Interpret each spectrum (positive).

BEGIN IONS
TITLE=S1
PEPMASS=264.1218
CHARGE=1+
264.123 100 precursor
247.133 4
222.961 9
220.133 9 C13H18NO2+ (loss of CO2)
219.174 4
218.065 3
207.101 3 C12H15O3+ (loss of C2H3NO)
205.122 4 C13H17O2+ (loss of CHNO2)
201.126 3
174.127 5 C12H16N+ (loss of C2H2O4)
161.096 4 C11H13O+
159.116 4 C12H15+
159.080 3 C11H11O+
149.133 3 C11H17+
147.080 3 C10H11O+
146.097 3 C10H12N+
135.080 5 C9H11O+
135.002 3
131.085 3 C10H11+
123.080 5 C8H11O+
121.064 3 C8H9O+
111.080 3 C7H11O+
109.101 3 C8H13+
109.064 4 C7H9O+
107.085 4 C8H11+
101.060 5 C5H9O2+
99.081 3 C6H11O+
99.044 5 C5H7O2+
97.065 3 C6H9O+
95.086 5 C7H11+
95.049 3 C6H7O+
93.070 5 C7H9+
87.044 12 C4H7O2+
85.065 3 C5H9O+
81.070 4 C6H9+
59.049 4 C3H7O+
END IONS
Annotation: Ion formula probably C14H18NO4+. The call may need more than this one scan. Retention 0.4 min.

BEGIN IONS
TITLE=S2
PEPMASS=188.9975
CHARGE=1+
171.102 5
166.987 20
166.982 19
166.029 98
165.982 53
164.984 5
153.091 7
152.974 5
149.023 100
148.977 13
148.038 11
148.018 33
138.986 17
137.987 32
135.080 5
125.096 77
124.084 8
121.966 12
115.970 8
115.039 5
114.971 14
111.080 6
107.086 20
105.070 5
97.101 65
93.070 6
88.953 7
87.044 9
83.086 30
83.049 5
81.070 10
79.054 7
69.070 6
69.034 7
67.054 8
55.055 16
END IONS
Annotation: Fragments with one fitting formula: 69.034 C4H5O+. Retention 0.7 min.

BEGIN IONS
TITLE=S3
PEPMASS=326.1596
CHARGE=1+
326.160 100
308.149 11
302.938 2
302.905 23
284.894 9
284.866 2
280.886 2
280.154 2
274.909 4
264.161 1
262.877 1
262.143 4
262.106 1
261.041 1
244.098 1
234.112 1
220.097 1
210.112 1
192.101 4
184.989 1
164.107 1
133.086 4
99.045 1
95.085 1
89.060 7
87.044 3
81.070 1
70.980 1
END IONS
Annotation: Ion formula probably C16H24NO6+. Retention 1.1 min.

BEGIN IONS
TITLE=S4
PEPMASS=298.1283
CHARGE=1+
298.128 100 precursor
280.117 54 C14H18NO5+ (loss of H2O)
274.909 13
257.967 18
256.263 11
254.081 18
246.883 5
211.075 4
199.074 6
161.095 4 C11H13O+
139.075 3 C8H11O2+
135.118 4 C10H15+
133.085 5 C6H13O3+
133.064 6 C9H9O+
125.059 4 C7H9O2+
123.081 5 C8H11O+
121.101 4 C9H13+
111.080 3 C7H11O+
109.101 5 C8H13+
109.064 5 C7H9O+
107.085 7 C8H11+
107.049 7 C7H7O+
99.081 4 C6H11O+
99.044 5 C5H7O2+
97.101 3 C7H13+
97.064 4 C6H9O+
95.085 17 C7H11+
93.070 5 C7H9+
89.060 6 C4H9O2+
87.044 29 C4H7O2+
83.085 12 C6H11+
81.070 6 C6H9+
71.085 6 C5H11+
69.070 4 C5H9+
59.049 5 C3H7O+
57.070 13 C4H9+
END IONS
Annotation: Ion formula probably C14H20NO6+. Retention 0.4 min.

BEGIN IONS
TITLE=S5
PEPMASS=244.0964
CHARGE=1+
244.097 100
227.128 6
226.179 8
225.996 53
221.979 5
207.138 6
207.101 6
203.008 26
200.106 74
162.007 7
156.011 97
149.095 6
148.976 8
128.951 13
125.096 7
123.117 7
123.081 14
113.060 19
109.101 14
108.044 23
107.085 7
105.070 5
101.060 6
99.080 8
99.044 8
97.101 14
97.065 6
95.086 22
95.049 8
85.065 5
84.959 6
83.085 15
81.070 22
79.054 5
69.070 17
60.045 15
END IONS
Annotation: Losses from the precursor: CO2 to 200.106. Fragments with one fitting formula: 123.081 C8H11O+, 113.060 C6H9O2+, 108.044 C6H6NO+, 107.085 C8H11+, 101.060 C5H9O2+, 99.044 C5H7O2+, 97.065 C6H9O+, 95.086 C7H11+, 95.049 C6H7O+, 81.070 C6H9+, 79.054 C6H7+, 69.070 C5H9+, 60.045 C2H6NO+. Retention 0.4 min.

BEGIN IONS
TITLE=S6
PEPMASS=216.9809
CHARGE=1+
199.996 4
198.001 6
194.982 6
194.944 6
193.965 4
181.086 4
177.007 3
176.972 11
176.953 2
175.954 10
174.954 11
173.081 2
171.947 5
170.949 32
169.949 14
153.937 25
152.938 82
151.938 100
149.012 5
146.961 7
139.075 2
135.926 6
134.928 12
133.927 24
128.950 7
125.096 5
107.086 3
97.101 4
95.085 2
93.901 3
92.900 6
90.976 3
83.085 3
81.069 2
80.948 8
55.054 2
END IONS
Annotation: Likely inorganic or metal-containing ion. Retention 0.3 min.

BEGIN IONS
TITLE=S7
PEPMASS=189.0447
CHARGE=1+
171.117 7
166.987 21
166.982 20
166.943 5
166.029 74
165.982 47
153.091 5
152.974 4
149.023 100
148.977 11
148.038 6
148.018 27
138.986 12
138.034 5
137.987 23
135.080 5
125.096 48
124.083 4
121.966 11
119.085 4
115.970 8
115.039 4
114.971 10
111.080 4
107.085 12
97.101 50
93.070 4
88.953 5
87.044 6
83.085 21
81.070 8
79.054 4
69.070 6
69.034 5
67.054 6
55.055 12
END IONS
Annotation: Likely iron adduct ion: FeC6H15NO2+. Retention 0.7 min.

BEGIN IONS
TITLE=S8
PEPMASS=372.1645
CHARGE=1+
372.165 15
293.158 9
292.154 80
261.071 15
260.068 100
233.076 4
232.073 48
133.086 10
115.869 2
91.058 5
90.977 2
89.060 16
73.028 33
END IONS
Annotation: Fragments with one fitting formula: 133.086 C6H13O3+, 89.060 C4H9O2+, 73.028 C3H5O2+. Commonly read as 89.060 (polyethylene glycol unit), though other structures fit. Ranked ion formulas (unconfirmed): C17H26NO8+, score 0.42. Retention 0.5 min.

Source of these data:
Mass spectrometer: Q Exactive
This injection: run type: standard; method: C18 positive ESI Q Exactive Plus
Title: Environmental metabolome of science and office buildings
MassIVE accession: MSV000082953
